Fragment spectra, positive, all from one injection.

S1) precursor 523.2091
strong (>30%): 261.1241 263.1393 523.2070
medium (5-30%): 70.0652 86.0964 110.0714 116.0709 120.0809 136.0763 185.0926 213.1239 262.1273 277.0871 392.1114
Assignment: Small ions: 120.0809 C8H10N+, 116.0709 C5H10NO2+, 86.0964 C5H12N+, 70.0652 C4H8N+. Possible markers: 70.0652 (proline immonium). RT = 85 s

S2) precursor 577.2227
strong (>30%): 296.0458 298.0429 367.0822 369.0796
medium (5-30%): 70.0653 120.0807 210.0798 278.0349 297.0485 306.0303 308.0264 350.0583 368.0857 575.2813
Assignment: Small ions: 120.0807 C8H10N+, 70.0653 C4H8N+. RT = 213 s

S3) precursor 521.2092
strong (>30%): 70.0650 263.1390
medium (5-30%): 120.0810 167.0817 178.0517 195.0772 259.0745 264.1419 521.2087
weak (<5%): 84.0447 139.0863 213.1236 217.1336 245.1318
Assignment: Small ions: 120.0810 C8H10N+, 70.0650 C4H8N+. Possible markers: 70.0650 (proline immonium). RT = 283 s

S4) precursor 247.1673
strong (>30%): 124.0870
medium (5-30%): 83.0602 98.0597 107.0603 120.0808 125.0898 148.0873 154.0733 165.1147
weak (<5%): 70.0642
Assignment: Tentative composition C12H19N6+. RT = 1097 s.
Peaks: 165.1147: C8H13N4+ loss of C4H6N2 | 148.0873: C8H10N3+ loss of C4H9N3 | 124.0870: C6H10N3+ | 120.0808: C8H10N+ | 107.0603: C6H7N2+ | 83.0602: C4H7N2+ | 70.0642: C4H8N+

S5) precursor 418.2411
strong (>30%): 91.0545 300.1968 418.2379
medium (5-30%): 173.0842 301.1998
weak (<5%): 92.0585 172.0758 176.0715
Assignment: Small ions: 91.0545 C7H7+. Possible markers: 91.0545 (benzyl or tropylium). Formula candidates: C24H36NO3S+ (score 0.09, explains 94%). RT = 853 s

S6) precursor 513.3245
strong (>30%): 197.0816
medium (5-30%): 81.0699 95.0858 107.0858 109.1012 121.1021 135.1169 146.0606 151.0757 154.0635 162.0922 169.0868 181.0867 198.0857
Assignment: Small ions: 135.1169 C10H15+, 121.1021 C9H13+, 109.1012 C8H13+, 107.0858 C8H11+, 95.0858 C7H11+, 81.0699 C6H9+. RT = 926 s

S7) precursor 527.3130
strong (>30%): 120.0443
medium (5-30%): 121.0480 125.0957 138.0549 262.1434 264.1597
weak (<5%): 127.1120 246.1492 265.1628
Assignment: Tentative composition C30H43N2O6+. RT = 654 s.
Chance of each structure for C15H21NO3 [2M+H]+: N-octanoylanthranilic acid, CCCCCCCC(=O)Nc1ccccc1C(=O)O 0.26 | octanoyl 2-aminobenzoate, CCCCCCCC(=O)OC(=O)c1ccccc1N 0.05 | other 0.69
Peaks: 264.1597: C15H22NO3+ | 262.1434: C15H20NO3+ | 138.0549: C7H8NO2+ | 125.0957: C8H13O+ | 120.0443: C7H6NO+

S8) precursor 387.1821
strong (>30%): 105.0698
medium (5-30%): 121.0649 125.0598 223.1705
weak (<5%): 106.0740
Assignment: [M+H]+ of C22H26O6; best candidate, uncertain: Cc1ccc(C2OC3COC(c4ccc(C)cc4)OC3C(C(O)CO)O2)cc1. RT = 557 s.
Chance of each structure for C22H26O6 [M+H]+: Cc1ccc(C2OC3COC(c4ccc(C)cc4)OC3C(C(O)CO)O2)cc1 0.65 | Cc1ccccc1C1OC2COC(c3ccccc3C)OC2C(C(O)CO)O1 0.03 | other 0.32
Peaks: 223.1705: C14H23O2+ | 125.0598: C7H9O2+ | 121.0649: C8H9O+ | 105.0698: C8H9+

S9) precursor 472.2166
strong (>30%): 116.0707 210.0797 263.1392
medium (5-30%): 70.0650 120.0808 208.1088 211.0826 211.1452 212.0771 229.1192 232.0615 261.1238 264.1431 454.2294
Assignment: Small ions: 120.0808 C8H10N+, 116.0707 C5H10NO2+, 70.0650 C4H8N+. Possible markers: 120.0808 (phenylalanine immonium). RT = 76 s

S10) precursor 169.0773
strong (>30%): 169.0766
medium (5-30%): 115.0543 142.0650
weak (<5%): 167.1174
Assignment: Tentatively Norharman, c1ccc2c(c1)[nH]c1cnccc12 or a related isomer (C11H8N2, [M+H]+). RT = 197 s.
Chance of each structure for C11H8N2 [M+H]+: Norharman, c1ccc2c(c1)[nH]c1cnccc12 0.44 | 5-Carboline, c1ccc2c(c1)[nH]c1ccncc12 0.04 | other 0.52
Peaks: 169.0766: precursor | 142.0650: C10H8N+ loss of HCN | 115.0543: C9H7+ loss of C2H2N2

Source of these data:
Organism or sample type: Burkholderia thailandensis
Instrument: impact II
Preparation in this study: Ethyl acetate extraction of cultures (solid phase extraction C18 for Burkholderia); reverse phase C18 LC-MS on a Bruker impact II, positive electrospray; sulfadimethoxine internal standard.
Run details: extract: ethyl acetate (100%); material: bacterial culture extract
MassIVE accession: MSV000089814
